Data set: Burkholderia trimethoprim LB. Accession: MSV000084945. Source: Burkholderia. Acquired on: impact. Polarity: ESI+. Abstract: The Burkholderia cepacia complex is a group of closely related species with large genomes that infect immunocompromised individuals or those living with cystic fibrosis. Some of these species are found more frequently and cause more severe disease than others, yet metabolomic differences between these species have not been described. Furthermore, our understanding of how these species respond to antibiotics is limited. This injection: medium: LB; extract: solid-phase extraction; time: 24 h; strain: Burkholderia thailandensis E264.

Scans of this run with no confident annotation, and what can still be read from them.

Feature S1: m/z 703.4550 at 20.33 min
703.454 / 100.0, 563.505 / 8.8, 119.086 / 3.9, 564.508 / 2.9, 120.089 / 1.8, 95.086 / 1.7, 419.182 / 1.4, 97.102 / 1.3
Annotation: Tentative composition C42H64NaO7+. This ion alone may not settle the call.

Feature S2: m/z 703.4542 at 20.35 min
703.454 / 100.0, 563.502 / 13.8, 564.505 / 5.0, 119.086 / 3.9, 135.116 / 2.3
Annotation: Tentative composition C42H64NaO7+. This ion alone may not settle the call.

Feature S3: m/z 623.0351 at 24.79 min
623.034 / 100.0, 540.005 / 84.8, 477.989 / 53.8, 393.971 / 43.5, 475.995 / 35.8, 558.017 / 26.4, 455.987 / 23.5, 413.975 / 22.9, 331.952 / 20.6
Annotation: Candidate ion formulas, none certain: C21H19O22+ 0.22.
